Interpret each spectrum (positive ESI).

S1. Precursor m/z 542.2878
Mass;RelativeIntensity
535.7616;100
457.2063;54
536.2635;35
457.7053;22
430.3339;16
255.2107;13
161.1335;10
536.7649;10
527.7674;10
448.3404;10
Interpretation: Unassigned. Elutes at 4.1 min.

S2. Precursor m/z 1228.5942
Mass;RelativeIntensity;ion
1228.5933;100;precursor
1210.5833;15;C56H92NO27+ (H2O lost)
1048.5234;13;C54H80O20+•
1211.5885;8;
772.4438;6;
610.4031;5;
1212.6074;5;
592.3802;5;
1049.5404;4;C47H85O25+
765.1870;4;
Interpretation: Likely formula C56H93NO28 ([M+H]+, ion C56H94NO28+). Likely class: Steroids and steroid derivatives. Elutes at 3.6 min.
Structure candidates for C56H93NO28 [M+H]+, most likely first: CC1C2NCC(COC3OC(CO)C(O)C(O)C3O)CC2(O)OC2CC3C4CCC5CC(OC6OC(CO)C(OC7OC(CO)C(O)C(OC8OCC(O)C(O)C8O)C7OC7OC(CO)C(O)C(O)C7O)C(O)C6O)CCC5(C)C4CCC3(C)C21 (7%); CC1C2C(CC3C4CCC5CC(OC6OC(CO)C(OC7OC(CO)C(O)C(OC8OCC(O)C(O)C8O)C7OC7OC(CO)C(O)C(O)C7O)C(O)C6O)CCC5(C)C4CCC32C)OC12NCC(COC1OC(CO)C(O)C(O)C1O)CC2O (in silico) (3%); none of these (90%)

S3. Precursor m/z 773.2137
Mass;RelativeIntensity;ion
303.0506;100;C15H11O7+
465.1030;27;C21H21O12+
304.0538;17;
466.1065;8;
Interpretation: Tentatively CC1OC(OCC2OC(Oc3cc(O)c4c(=O)c(OC5OC(CO)C(O)C(O)C5O)c(-c5ccc(O)c(O)c5)oc4c3)C(O)C(O)C2O)C(O)C(O)C1O or a related isomer (C33H40O21, [M+H]+). Likely class: Flavonoids. Elutes at 3.1 min.

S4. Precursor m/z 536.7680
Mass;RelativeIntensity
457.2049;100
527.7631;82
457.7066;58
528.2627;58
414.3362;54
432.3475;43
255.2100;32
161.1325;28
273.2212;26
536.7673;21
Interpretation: Low-mass fragments fit 161.1325 C12H17+. Elutes at 4.1 min.

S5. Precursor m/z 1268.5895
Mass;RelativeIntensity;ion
1210.5833;100;C56H92NO27+ (C2H2O2 lost)
1268.5887;92;precursor
1211.5867;59;
1090.5419;20;C52H84NO23+
1212.5901;18;
1208.5667;17;C56H90NO27+ (C2H4O2 lost)
1030.5199;14;
1209.5703;10;
1091.5431;9;
1048.5302;9;
Interpretation: Tentatively CC(=O)OC1CC(COC2OC(CO)C(O)C(O)C2O)CNC12OC1CC3C4CCC5CC(OC6OC(CO)C(OC7OC(CO)C(OC8OC=C(O)C(O)C8O)C(O)C7OC7OC(CO)C(O)C(O)C7O)C(O)C6O)CCC5(C)C4CCC3(C)C1C2C or a related isomer (C58H93NO29, [M+H]+). Elutes at 4.0 min.

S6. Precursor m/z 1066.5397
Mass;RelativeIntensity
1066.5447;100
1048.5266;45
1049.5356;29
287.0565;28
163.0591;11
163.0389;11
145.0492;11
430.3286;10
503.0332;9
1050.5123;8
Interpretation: Best ion formula, uncertain: C50H84NO23+. Another ion of the same compound would help confirm this. Elutes at 3.9 min.

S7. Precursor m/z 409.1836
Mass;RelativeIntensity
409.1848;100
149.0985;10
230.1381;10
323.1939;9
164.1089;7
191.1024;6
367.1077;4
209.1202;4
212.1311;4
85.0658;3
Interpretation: Unknown. Elutes at 3.1 min.

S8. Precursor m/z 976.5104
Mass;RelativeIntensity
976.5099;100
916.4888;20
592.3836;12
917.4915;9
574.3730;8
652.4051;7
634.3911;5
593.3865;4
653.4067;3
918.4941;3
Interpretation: Precursor loses C2H4O2 to 916.4888, C12H20O10 to 652.4051. Elutes at 3.9 min.

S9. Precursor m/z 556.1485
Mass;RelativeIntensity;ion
153.0188;100;C7H5O4+
273.0759;78;C15H13O5+
274.0789;14;
219.0299;12;C11H7O5+
195.0288;12;C9H7O5+
297.0611;7;C13H13O8+
261.0417;6;
315.0840;6;C21H15OS+
147.0440;6;C9H7O2+
154.0229;5;
Interpretation: Best ion formula, uncertain: C24H30NO12S+. Elutes at 2.9 min.

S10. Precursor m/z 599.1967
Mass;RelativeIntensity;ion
107.0495;100;C7H7O+ hydroxybenzyl
395.1126;83;
353.1019;63;
419.1128;61;C24H19O7+
383.1122;55;
407.1128;55;
431.1278;49;
365.1025;48;
341.1015;42;C19H17O6+
329.1019;41;C18H17O6+
Interpretation: Likely Phloretin + C-Hex, C-Hex, O=C(CCc1ccc(O)cc1)c1c(O)c(C2OC(CO)C(O)C(O)C2O)c(O)c(C2OC(CO)C(O)C(O)C2O)c1O (C27H34O15, [M+H]+). Likely class: Linear 1,3-diarylpropanoids. Elutes at 3.8 min.
Structure candidates for C27H34O15 [M+H]+, most likely first: Phloretin + C-Hex, C-Hex, O=C(CCc1ccc(O)cc1)c1c(O)c(C2OC(CO)C(O)C(O)C2O)c(O)c(C2OC(CO)C(O)C(O)C2O)c1O (76%); O=C(CCc1cc(C2OC(CO)C(O)C(O)C2O)c(O)c(C2OC(CO)C(O)C(O)C2O)c1)c1c(O)cc(O)cc1O (4%); none of these (20%)

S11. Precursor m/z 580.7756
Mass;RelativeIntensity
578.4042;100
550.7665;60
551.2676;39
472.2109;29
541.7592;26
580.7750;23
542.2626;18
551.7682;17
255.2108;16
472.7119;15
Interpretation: Precursor loses CH2O to 550.7665. Elutes at 4.2 min.

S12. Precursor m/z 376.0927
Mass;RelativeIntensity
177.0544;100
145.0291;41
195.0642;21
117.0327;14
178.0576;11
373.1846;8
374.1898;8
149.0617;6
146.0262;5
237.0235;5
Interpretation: Not annotated. Elutes at 2.9 min.

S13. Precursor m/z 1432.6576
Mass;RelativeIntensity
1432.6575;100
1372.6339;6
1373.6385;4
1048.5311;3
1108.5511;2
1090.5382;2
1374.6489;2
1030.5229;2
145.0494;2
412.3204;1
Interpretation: Precursor loses C2H4O2 to 1372.6339, C12H20O10 to 1108.5511. Elutes at 3.9 min.

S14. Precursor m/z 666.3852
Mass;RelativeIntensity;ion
606.3635;100;C33H52NO9+ (C2H4O2 lost)
666.3865;52;precursor
255.2107;44;C19H27+
607.3652;42;
435.2754;29;C25H39O6+
273.2219;19;C19H29O+
648.3721;16;
592.3857;13;C33H54NO8+ (C2H2O3 lost)
256.2131;12;
210.1132;10;C11H16NO3+
Interpretation: Best ion formula, uncertain: C35H56NO11+. Elutes at 4.2 min.
Structure candidates for C35H55NO11 [M+H]+, most likely first: CC(=O)OC1CC(C(=O)O)CNC12OC1CC3C4CCC5CC(OC6OC(CO)C(O)C(O)C6O)CCC5(C)C4CCC3(C)C1C2C (in silico) (11%); none of these (89%)

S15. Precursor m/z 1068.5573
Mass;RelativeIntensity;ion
1050.5468;100;C50H84NO22+ (H2O lost)
1032.5360;75;C50H82NO21+ (2 H2O lost)
1051.5505;60;
1033.5381;48;
594.4008;21;C33H56NO8+
432.3467;20;C27H46NO3+
1052.5525;19;
273.2217;18;C19H29O+
1034.5388;18;
255.2110;14;C19H27+
Interpretation: Best ion formula, uncertain: C50H86NO23+. Elutes at 4.0 min.

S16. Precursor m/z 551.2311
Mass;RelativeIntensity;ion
287.1103;100;C11H20NaO7+
185.0424;18;C6H10NaO5+
288.1144;12;
Interpretation: Best ion formula, uncertain: C22H40NaO14+. Elutes at 1.8 min.

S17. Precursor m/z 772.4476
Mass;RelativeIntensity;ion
772.4478;100;precursor
592.3834;76;C33H54NO8+
754.4354;48;C39H64NO13+ (H2O lost)
593.3888;29;
755.4413;27;
435.2729;16;C25H39O6+
255.2110;15;C19H27+
610.3929;9;
594.3885;6;
611.3976;5;C37H55O7+
Interpretation: Likely formula C39H65NO14 ([M+H]+, ion C39H66NO14+). Likely class: Steroids and steroid derivatives. Elutes at 3.6 min.

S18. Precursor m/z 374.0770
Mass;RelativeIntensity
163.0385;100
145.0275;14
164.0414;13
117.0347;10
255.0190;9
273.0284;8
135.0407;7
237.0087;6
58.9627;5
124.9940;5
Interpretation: Not annotated. Elutes at 2.1 min.

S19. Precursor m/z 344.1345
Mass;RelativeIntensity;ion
147.0433;100;C9H7O2+
163.0390;82;C9H7O3+
135.0452;17;
145.0279;14;C9H5O2+
164.0427;11;
165.0544;11;C9H9O3+
119.0469;9;
148.0445;5;
117.0348;5;
Interpretation: Tentatively Coumaroyl Hexoside, O=C(C=Cc1ccc(O)cc1)OC1OC(CO)C(O)C(O)C1O or a related isomer (C15H18O8, [M+NH4]+). Likely class: Cinnamic acids and derivatives. A better scan would help confirm this. Elutes at 1.8 min.
Structure candidates for C15H18O8 [M+NH4]+, most likely first: Coumaroyl Hexoside, O=C(C=Cc1ccc(O)cc1)OC1OC(CO)C(O)C(O)C1O (53%); O=C(C=Cc1ccccc1O)OC1OC(CO)C(O)C(O)C1O (4%); O=C(C=Cc1ccc(O)cc1)OCC1OC(O)C(O)C(O)C1O (4%); O=C(O)C=Cc1ccc(OC2OC(CO)C(O)C(O)C2O)cc1 (4%); none of these (35%)

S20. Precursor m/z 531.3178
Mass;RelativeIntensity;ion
222.1129;100;C12H16NO3+
293.1860;69;C16H25N2O3+
531.3183;57;precursor
223.1155;17;
294.1901;17;
165.0558;7;C9H9O3+
123.0439;6;C7H7O2+
145.0517;5;C7H5N4+
177.0556;5;C10H9O3+
Interpretation: Tentatively Kukoamine A, O=C(CCc1ccc(O)c(O)c1)NCCCNCCCCNCCCNC(=O)CCc1ccc(O)c(O)c1 (C28H42N4O6, [M+H]+). Likely class: Phenols. Elutes at 1.7 min.
Structure candidates for C28H42N4O6 [M+H]+, most likely first: Kukoamine A, O=C(CCc1ccc(O)c(O)c1)NCCCNCCCCNCCCNC(=O)CCc1ccc(O)c(O)c1 (68%); Kukoamine B, NCCCN(CCCCNCCCNC(=O)CCc1ccc(O)c(O)c1)C(=O)CCc1ccc(O)c(O)c1 (14%); none of these (18%)

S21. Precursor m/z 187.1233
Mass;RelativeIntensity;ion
158.0968;100;C11H12N+ (CH3N lost)
143.0729;86;C10H9N+•
170.0956;35;
155.0742;31;
154.0656;22;
144.0792;15;
168.0814;14;
130.0650;13;C9H8N+ (C3H7N lost)
128.0622;9;
159.0961;7;
Interpretation: Tentatively Tetrahydroharman, CC1NCCc2c1[nH]c1ccccc21 (C12H14N2, [M+H]+). Elutes at 3.0 min.
Structure candidates for C12H14N2 [M+H]+, most likely first: Tetrahydroharman, CC1NCCc2c1[nH]c1ccccc21 (63%); 1-methyl-2,3,4,5-tetrahydro-1H-pyrido[4,3-b]indole, CC1NCCc2[nH]c3ccccc3c21 (6%); none of these (31%)

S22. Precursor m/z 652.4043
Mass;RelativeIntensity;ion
592.3834;100;C33H54NO8+ (C2H4O2 lost)
652.4044;62;precursor
590.3693;62;C33H52NO8+ (C2H6O2 lost)
593.3881;42;
650.3881;36;
255.2108;26;C19H27+
574.3734;23;C33H52NO7+ (C2H6O3 lost)
591.3708;18;
572.3560;17;C30H52O10+•
634.3914;15;
Interpretation: Likely formula C35H57NO10 ([M+H]+, ion C35H58NO10+). A better scan would help confirm this. Elutes at 4.2 min.
Structure candidates for C35H57NO10 [M+H]+, most likely first: CC(=O)OC1CC(CO)CNC12OC1CC3C4CCC5CC(OC6OC(CO)C(O)C(O)C6O)CCC5(C)C4CCC3(C)C1C2C (in silico) (15%); none of these (85%)

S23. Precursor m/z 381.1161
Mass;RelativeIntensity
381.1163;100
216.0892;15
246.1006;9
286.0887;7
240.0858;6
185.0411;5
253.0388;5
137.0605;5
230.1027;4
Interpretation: Best ion formula, uncertain: C16H22NaO9+. Another ion of the same compound would help confirm this. Elutes at 2.3 min.

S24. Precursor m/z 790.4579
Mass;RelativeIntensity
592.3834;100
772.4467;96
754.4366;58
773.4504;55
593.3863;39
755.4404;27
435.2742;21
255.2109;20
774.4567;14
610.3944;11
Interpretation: Precursor loses H2O to 772.4467, 2 H2O to 754.4366, C6H12O6 to 610.3944. Elutes at 3.8 min.

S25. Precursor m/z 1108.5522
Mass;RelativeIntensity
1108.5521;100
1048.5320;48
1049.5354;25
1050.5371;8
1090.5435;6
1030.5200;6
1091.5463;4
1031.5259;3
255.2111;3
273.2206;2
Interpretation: Precursor loses H2O to 1090.5435, C2H4O2 to 1048.5320. Elutes at 4.2 min.

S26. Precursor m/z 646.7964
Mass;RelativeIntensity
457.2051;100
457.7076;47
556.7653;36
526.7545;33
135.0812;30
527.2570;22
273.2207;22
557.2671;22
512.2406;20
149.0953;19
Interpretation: Low-mass fragments fit 135.0812 C9H11O+. Elutes at 3.9 min.

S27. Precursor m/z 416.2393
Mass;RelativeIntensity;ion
254.1861;100;C13H24N3O2+
112.0865;33;C5H10N3+
236.1767;28;C13H22N3O+
95.0615;21;C5H7N2+
255.1905;17;
237.1768;5;
Interpretation: Likely formula C19H33N3O7 ([M+H]+, ion C19H34N3O7+). Elutes at 1.3 min.

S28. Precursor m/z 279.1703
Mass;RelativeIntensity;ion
120.0813;100;C8H10N+
86.0978;16;
166.0876;10;
103.0547;8;C8H7+
121.0859;5;
250.1288;4;
Interpretation: Tentatively H-Phe-Leu-OH, CC(C)CC(NC(=O)C(N)Cc1ccccc1)C(=O)O or a related isomer (C15H22N2O3, [M+H]+). Likely class: Carboxylic acids and derivatives. Elutes at 3.5 min.

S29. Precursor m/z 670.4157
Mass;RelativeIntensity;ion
592.3840;100;C33H54NO8+ (C2H6O3 lost)
652.4046;67;C35H58NO10+ (H2O lost)
593.3868;47;
653.4076;28;
255.2112;26;C19H27+
574.3740;23;C33H52NO7+ (C2H8O4 lost)
545.3469;19;C32H49O7+
634.3954;16;C35H56NO9+ (2 H2O lost)
435.2745;16;C25H39O6+
575.3769;11;
Interpretation: Best ion formula, uncertain: C35H60NO11+. Another ion of the same compound would help confirm this. Elutes at 4.1 min.

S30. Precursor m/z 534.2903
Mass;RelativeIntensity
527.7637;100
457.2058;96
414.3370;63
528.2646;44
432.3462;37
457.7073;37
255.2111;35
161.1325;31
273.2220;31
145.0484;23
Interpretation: Low-mass fragments fit 161.1325 C12H17+. Elutes at 4.1 min.

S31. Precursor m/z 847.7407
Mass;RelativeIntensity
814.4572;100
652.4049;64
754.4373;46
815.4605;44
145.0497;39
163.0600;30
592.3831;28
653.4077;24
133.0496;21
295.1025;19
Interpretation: Unassigned. Elutes at 4.0 min.

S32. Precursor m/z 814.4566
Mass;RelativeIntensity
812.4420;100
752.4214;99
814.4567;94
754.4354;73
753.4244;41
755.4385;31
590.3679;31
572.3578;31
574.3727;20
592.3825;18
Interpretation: Precursor loses C2H4O2 to 754.4354. Elutes at 4.0 min.

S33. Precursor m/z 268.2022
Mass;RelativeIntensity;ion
124.0871;100;C6H10N3+
250.1910;92;C14H24N3O+ (H2O lost)
125.0709;89;C6H9N2O+
142.0974;61;C6H12N3O+
81.0453;51;C4H5N2+
107.0606;34;C6H7N2+
95.0612;34;C5H7N2+
268.2008;8;precursor
251.1965;7;
80.0512;5;
Interpretation: Tentatively CCCCCCCC(=O)NC(CO)Cc1cnc[nH]1 (C14H25N3O2, [M+H]+). Likely class: Fatty Acyls. Elutes at 3.8 min.
Structure candidates for C14H25N3O2 [M+H]+, most likely first: CCCCCCCC(=O)NC(CO)Cc1cnc[nH]1 (64%); none of these (36%)

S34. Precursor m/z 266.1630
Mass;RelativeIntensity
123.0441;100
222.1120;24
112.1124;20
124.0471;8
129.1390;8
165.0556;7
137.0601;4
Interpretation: Low-mass fragments fit 129.1390 C7H17N2+, 112.1124 C7H14N+. Elutes at 1.8 min.

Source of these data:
Source given for the study: food metagenome
MS platform: maXis
Study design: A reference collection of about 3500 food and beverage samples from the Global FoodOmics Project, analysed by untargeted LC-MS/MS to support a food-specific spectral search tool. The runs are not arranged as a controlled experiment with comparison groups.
Material: food and beverage
Extract: ethanol
Method: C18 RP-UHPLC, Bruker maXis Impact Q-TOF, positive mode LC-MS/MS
Dataset: Global Foodomics dataset 3500
